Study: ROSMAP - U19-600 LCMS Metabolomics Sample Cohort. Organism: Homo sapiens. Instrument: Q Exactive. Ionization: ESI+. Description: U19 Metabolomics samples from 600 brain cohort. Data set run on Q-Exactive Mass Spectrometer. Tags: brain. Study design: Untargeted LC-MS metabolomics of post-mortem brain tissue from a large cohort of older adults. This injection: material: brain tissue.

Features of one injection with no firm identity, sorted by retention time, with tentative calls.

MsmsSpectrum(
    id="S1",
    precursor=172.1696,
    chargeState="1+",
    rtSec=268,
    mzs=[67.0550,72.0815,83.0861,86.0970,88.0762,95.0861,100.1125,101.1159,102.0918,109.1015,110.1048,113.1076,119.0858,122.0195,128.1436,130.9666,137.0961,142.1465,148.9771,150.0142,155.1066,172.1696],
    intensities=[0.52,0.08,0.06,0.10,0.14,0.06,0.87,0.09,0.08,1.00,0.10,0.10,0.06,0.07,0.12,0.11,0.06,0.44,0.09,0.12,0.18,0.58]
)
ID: Likely formula C10H21NO ([M+H]+, ion C10H22NO+). Estimated probability 0.81.
Peaks:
  67.0550 C5H7+ loss of C5H15NO
  72.0815 C4H10N+ loss of C6H12O
  83.0861 C6H11+ loss of C4H11NO
  86.0970 C5H12N+ loss of C5H10O
  88.0762 C4H10NO+ loss of C6H12
  95.0861 C7H11+ loss of C3H11NO
  100.1125 C6H14N+ loss of C4H8O
  102.0918 C5H12NO+ loss of C5H10
  109.1015 C8H13+ loss of C2H9NO
  128.1436 C8H18N+ loss of C2H4O
  172.1696 C10H22NO+ (precursor)

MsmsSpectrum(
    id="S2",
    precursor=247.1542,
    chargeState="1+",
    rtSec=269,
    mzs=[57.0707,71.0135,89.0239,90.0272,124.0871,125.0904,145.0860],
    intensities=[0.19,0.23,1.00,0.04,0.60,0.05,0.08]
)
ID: [M+H]+ of C12H22O5; best candidate, uncertain: dibutyl (s)-malate, CCCCOC(=O)CC(O)C(=O)OCCCC. Estimated probability 0.67.
Peaks:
  57.0707 C4H9+ loss of C8H14O5
  71.0135 C3H3O2+ loss of C9H20O3
  89.0239 C3H5O3+ loss of C9H18O2
  145.0860 C7H13O3+ loss of C5H10O2
Structure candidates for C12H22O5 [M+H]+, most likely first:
  dibutyl (s)-malate, CCCCOC(=O)CC(O)C(=O)OCCCC (0.67)
  not listed (0.33)

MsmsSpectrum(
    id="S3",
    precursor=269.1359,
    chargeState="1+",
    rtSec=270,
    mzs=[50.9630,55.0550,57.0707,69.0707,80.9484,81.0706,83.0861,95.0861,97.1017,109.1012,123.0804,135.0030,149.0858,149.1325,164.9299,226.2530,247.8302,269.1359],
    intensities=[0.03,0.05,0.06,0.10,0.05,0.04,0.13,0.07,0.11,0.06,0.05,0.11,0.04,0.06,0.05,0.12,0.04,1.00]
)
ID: Likely formula C12H22O5 ([M+Na]+, ion C12H22NaO5+). Another ion of the same compound would help confirm this. Estimated probability 0.75.
Peaks:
  55.0550 C4H7+
  57.0707 C4H9+
  69.0707 C5H9+
  81.0706 C6H9+ loss of C6H13NaO5
  83.0861 C6H11+ loss of C6H11NaO5
  95.0861 C7H11+ loss of C5H11NaO5
  97.1017 C7H13+ loss of C5H9NaO5
  109.1012 C8H13+ loss of C4H9NaO5
  123.0804 C8H11O+ loss of C4H11NaO4
  149.1325 C11H17+ loss of CH5NaO5
  269.1359 C12H22NaO5+ (precursor)

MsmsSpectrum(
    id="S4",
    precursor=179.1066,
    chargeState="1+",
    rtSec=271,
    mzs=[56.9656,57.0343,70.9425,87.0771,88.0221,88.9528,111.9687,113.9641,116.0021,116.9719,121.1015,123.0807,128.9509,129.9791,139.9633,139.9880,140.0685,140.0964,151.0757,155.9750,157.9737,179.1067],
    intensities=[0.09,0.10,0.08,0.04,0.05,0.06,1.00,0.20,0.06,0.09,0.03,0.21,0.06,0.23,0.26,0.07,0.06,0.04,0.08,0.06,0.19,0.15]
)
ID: Composition C11H15O2+; not identified further. A better scan would help confirm this. Some main peaks are unassigned, so the spectrum may be mixed.

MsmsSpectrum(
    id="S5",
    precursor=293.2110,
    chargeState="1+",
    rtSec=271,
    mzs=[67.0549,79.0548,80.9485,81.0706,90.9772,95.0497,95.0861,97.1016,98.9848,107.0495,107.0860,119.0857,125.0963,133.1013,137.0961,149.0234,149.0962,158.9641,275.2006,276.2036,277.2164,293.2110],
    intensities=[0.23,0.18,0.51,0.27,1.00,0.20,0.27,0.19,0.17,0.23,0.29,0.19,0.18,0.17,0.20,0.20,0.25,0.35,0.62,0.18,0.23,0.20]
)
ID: Likely formula C18H28O3 ([M+H]+, ion C18H29O3+). Estimated probability 0.70.
Peaks:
  67.0549 C5H7+
  79.0548 C6H7+
  81.0706 C6H9+
  95.0497 C6H7O+ loss of C12H22O2
  95.0861 C7H11+ loss of C11H18O3
  97.1016 C7H13+ loss of C11H16O3
  107.0495 C7H7O+ loss of C11H22O2
  107.0860 C8H11+ loss of C10H18O3
  119.0857 C9H11+ loss of C9H18O3
  125.0963 C8H13O+ loss of C10H16O2
  133.1013 C10H13+ loss of C8H16O3
  137.0961 C9H13O+ loss of C9H16O2
  149.0962 C10H13O+ loss of C8H16O2
  275.2006 C18H27O2+ loss of H2O
  293.2110 C18H29O3+ (precursor)

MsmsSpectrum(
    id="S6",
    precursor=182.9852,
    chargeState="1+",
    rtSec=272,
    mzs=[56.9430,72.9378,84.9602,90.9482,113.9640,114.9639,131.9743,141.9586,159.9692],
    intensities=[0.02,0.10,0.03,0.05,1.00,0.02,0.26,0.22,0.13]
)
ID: Likely inorganic or metal-containing ion. Estimated probability 0.80.

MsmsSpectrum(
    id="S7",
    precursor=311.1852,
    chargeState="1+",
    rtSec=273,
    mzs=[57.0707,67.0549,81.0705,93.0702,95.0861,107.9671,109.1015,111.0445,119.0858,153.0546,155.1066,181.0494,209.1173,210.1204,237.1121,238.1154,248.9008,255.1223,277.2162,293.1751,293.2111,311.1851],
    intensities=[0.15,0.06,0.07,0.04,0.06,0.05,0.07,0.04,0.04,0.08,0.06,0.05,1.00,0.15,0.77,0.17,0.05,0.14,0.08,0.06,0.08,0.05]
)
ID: Likely formula C17H26O5 ([M+H]+, ion C17H27O5+). Estimated probability 0.86.
Peaks:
  57.0707 C4H9+
  67.0549 C5H7+
  81.0705 C6H9+
  93.0702 C7H9+
  95.0861 C7H11+
  109.1015 C8H13+
  111.0445 C6H7O2+
  119.0858 C9H11+ loss of C8H16O5
  153.0546 C8H9O3+ loss of C9H18O2
  155.1066 C9H15O2+ loss of C8H12O3
  181.0494 C9H9O4+ loss of C8H18O
  209.1173 C12H17O3+ loss of C5H10O2
  237.1121 C13H17O4+ loss of C4H10O
  293.1751 C17H25O4+ loss of H2O
  311.1851 C17H27O5+ (precursor)

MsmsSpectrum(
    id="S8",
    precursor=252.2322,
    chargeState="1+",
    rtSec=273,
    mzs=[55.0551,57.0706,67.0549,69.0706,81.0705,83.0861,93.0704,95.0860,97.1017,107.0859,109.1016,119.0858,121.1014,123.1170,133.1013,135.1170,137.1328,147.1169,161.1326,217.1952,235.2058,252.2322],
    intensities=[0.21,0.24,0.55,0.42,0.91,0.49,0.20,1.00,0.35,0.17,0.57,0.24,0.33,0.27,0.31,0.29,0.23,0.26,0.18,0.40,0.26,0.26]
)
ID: Tentatively the lipid FA 16:2 amide (C16H29NO, [M+H]+). Estimated probability 0.54.
Peaks:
  55.0551 C4H7+ loss of C12H23NO
  57.0706 C4H9+ loss of C12H21NO
  67.0549 C5H7+ loss of C11H23NO
  69.0706 C5H9+ loss of C11H21NO
  81.0705 C6H9+ loss of C10H21NO
  83.0861 C6H11+ loss of C10H19NO
  93.0704 C7H9+ loss of C9H21NO
  95.0860 C7H11+ loss of C9H19NO
  97.1017 C7H13+ loss of C9H17NO
  107.0859 C8H11+ loss of C8H19NO
  109.1016 C8H13+ loss of C8H17NO
  119.0858 C9H11+ loss of C7H19NO
  121.1014 C9H13+ loss of C7H17NO
  123.1170 C9H15+ loss of C7H15NO
  133.1013 C10H13+ loss of C6H17NO
  135.1170 C10H15+ loss of C6H15NO
  137.1328 C10H17+ loss of C6H13NO
  217.1952 C16H25+ loss of H2O + NH3
  235.2058 C16H27O+ loss of NH3
  252.2322 C16H30NO+ (precursor)
